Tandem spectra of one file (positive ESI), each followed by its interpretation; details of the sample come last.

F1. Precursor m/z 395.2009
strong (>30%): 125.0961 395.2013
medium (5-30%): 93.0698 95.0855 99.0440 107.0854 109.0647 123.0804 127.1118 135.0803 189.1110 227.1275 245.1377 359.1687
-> By mass alone: 107.0854 C8H11+, 95.0855 C7H11+, 93.0698 C7H9+. It comes off at 2.5 min.

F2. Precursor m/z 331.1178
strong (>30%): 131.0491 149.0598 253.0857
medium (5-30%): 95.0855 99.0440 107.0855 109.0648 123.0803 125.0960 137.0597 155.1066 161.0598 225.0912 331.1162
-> Ion formula probably C18H19O6+. It comes off at 2.5 min.
Possible structures for C18H18O6 [M+H]+ (probability): COc1cccc(CC(C(=O)O)c2ccc3c(c2)OCCO3)c1O: 0.09; COc1cc(CC(C(=O)O)c2ccc3c(c2)OCCO3)ccc1O: 0.06; COc1ccc(CC(C(=O)O)c2ccc3c(c2)OCCO3)cc1O: 0.04; other: 0.81
Peak assignments: 331.1162: C18H19O6+ precursor; 253.0857: C16H13O3+ loss of C2H6O3; 225.0912: C15H13O2+; 161.0598: C10H9O2+; 149.0598: C9H9O2+; 137.0597: C8H9O2+; 131.0491: C9H7O+; 109.0648: C7H9O+; 107.0855: C8H11+; 99.0440: C5H7O2+; 95.0855: C7H11+

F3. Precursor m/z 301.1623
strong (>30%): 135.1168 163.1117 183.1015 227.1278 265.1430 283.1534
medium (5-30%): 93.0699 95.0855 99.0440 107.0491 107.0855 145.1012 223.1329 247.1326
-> By mass alone: 145.1012 C11H13+, 135.1168 C10H15+, 107.0855 C8H11+, 95.0855 C7H11+, 93.0699 C7H9+. Candidate ion formulas, none certain: C13H26NaO6+ (80% of fragment height). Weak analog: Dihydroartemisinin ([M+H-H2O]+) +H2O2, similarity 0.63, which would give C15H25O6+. It comes off at 2.5 min.

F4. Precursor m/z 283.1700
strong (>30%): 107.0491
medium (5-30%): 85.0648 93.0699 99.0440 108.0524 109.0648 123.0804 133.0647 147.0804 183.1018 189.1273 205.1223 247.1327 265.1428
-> Ion formula probably C19H23O2+. A better scan would help confirm this. It comes off at 2.5 min.
Peak assignments: 205.1223: C13H17O2+ loss of C6H6; 189.1273: C13H17O+ loss of C6H6O; 147.0804: C10H11O+; 133.0647: C9H9O+; 109.0648: C7H9O+; 107.0491: C7H7O+; 99.0440: C5H7O2+; 93.0699: C7H9+; 85.0648: C5H9O+

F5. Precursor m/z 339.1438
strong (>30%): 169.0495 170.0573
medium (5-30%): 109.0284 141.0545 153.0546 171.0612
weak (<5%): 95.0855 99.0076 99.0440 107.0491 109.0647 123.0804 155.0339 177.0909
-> Likely formula C17H22O7 ([M+H]+, ion C17H23O7+). It comes off at 2.5 min.
Peak assignments: 177.0909: C11H13O2+; 170.0573: C8H10O4+•; 169.0495: C8H9O4+; 153.0546: C8H9O3+; 141.0545: C7H9O3+; 109.0284: C6H5O2+; 107.0491: C7H7O+; 99.0440: C5H7O2+; 99.0076: C4H3O3+

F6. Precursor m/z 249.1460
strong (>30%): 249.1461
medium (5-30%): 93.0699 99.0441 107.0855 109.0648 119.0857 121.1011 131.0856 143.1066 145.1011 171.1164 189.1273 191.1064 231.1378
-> Likely formula C13H22O3 ([M+Na]+, ion C13H22NaO3+). A better scan would help confirm this. It comes off at 2.5 min.
Peak assignments: 249.1461: C13H22NaO3+ precursor; 189.1273: C13H17O+ loss of H5NaO2; 171.1164: C13H15+ loss of H7NaO3; 145.1011: C11H13+; 143.1066: C8H15O2+; 131.0856: C10H11+; 119.0857: C9H11+; 109.0648: C7H9O+; 107.0855: C8H11+; 99.0441: C5H7O2+; 93.0699: C7H9+

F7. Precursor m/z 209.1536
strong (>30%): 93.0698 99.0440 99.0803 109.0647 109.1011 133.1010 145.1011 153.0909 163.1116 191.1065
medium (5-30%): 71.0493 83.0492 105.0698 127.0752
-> Likely formula C13H20O2 ([M+H]+, ion C13H21O2+). It comes off at 2.5 min.
Peak assignments: 163.1116: C11H15O+ loss of C2H6O; 153.0909: C9H13O2+ loss of C4H8; 145.1011: C11H13+ loss of C2H8O2; 133.1010: C10H13+ loss of C3H8O2; 127.0752: C7H11O2+ loss of C6H10; 109.1011: C8H13+; 109.0647: C7H9O+; 105.0698: C8H9+; 99.0803: C6H11O+; 99.0440: C5H7O2+; 93.0698: C7H9+; 83.0492: C5H7O+; 71.0493: C4H7O+

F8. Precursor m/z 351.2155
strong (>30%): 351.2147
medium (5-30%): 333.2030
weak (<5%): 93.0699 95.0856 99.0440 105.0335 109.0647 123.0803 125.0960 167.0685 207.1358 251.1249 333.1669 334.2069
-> Ion formula probably C20H31O5+. A better scan would help confirm this. It comes off at 2.4 min.

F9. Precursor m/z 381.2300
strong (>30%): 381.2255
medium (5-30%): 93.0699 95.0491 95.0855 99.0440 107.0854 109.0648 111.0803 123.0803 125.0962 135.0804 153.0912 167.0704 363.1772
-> Ion formula probably C21H33O6+. It comes off at 2.4 min.
Peak assignments: 381.2255: C21H33O6+ precursor; 167.0704: C9H11O3+; 153.0912: C9H13O2+; 111.0803: C7H11O+; 109.0648: C7H9O+; 107.0854: C8H11+; 99.0440: C5H7O2+; 95.0855: C7H11+; 95.0491: C6H7O+; 93.0699: C7H9+

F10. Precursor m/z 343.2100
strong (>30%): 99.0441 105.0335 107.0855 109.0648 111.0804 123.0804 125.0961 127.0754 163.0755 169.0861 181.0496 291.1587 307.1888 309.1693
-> Likely formula C18H30O6 ([M+H]+, ion C18H31O6+). It comes off at 2.4 min.
Peak assignments: 309.1693: C17H25O5+ loss of CH6O; 307.1888: C18H27O4+ loss of 2 H2O; 291.1587: C17H23O4+ loss of CH8O2; 181.0496: C9H9O4+; 169.0861: C9H13O3+; 163.0755: C10H11O2+; 127.0754: C7H11O2+; 111.0804: C7H11O+; 109.0648: C7H9O+; 107.0855: C8H11+; 105.0335: C7H5O+; 99.0441: C5H7O2+

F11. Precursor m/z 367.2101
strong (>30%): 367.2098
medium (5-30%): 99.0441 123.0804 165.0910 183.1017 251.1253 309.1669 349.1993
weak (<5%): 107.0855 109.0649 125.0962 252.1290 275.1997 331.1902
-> Reads as magnesium adduct ion (MgC16H36O5Cl+). It comes off at 2.5 min.

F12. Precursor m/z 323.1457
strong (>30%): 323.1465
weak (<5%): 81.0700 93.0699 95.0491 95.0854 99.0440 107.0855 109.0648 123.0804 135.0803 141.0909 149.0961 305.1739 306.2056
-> Ion formula C15H24NaO6+; adduct and structure open. Another ion of the same compound would help confirm this. It comes off at 2.5 min.
Peak assignments: 323.1465: C15H24NaO6+ precursor; 149.0961: C10H13O+; 141.0909: C8H13O2+; 109.0648: C7H9O+; 107.0855: C8H11+; 99.0440: C5H7O2+; 95.0854: C7H11+; 95.0491: C6H7O+; 93.0699: C7H9+; 81.0700: C6H9+

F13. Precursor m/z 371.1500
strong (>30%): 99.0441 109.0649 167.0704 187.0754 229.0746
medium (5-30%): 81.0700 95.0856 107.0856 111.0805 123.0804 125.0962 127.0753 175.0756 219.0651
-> Ion formula probably C21H23O6+. A better scan would help confirm this. It comes off at 2.4 min.
Possible structures for C21H24O7 [M+H-H2O]+ (probability): Simulanol, COc1cc(C2Oc3c(OC)cc(C=CCO)cc3C2CO)cc(OC)c1O: 0.14; other: 0.86
Peak assignments: 219.0651: C12H11O4+; 187.0754: C12H11O2+; 175.0756: C11H11O2+; 167.0704: C9H11O3+; 127.0753: C7H11O2+; 111.0805: C7H11O+; 109.0649: C7H9O+; 107.0856: C8H11+; 99.0441: C5H7O2+; 95.0856: C7H11+; 81.0700: C6H9+

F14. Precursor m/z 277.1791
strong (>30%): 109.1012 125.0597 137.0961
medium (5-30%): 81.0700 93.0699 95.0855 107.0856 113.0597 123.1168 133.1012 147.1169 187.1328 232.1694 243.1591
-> Candidate ion formulas, none certain: C17H25O3+ (90% of fragment height). Assuming C17H25O3+: fragments: 187.1328 C10H19O3+, 147.1169 C11H15+, 137.0961 C9H13O+, 133.1012 C10H13+, 125.0597 C7H9O2+, 123.1168 C9H15+, 113.0597 C6H9O2+, 109.1012 C8H13+, 107.0856 C8H11+, 95.0855 C7H11+, 93.0699 C7H9+, 81.0700 C6H9+. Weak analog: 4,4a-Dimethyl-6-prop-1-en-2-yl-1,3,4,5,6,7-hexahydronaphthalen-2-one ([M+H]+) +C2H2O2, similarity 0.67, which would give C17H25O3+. It comes off at 2.4 min.

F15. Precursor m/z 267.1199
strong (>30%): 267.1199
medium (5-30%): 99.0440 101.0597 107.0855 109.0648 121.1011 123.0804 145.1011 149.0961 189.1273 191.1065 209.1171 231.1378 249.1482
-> Likely formula C12H20O5 ([M+Na]+, ion C12H20NaO5+). It comes off at 2.4 min.
Peak assignments: 267.1199: C12H20NaO5+ precursor; 209.1171: C12H17O3+ loss of H3NaO2; 191.1065: C12H15O2+ loss of H5NaO3; 149.0961: C10H13O+; 145.1011: C11H13+; 109.0648: C7H9O+; 107.0855: C8H11+; 101.0597: C5H9O2+; 99.0440: C5H7O2+

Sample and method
Sample origin: Homo sapiens
MS platform: Q Exactive
Method: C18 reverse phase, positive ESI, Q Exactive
Time: day 3
Extract: ethanol-water (9:1)
Material: oral cavity swab
Keywords: SEED, untargeted metabolomics, fecal
Accession: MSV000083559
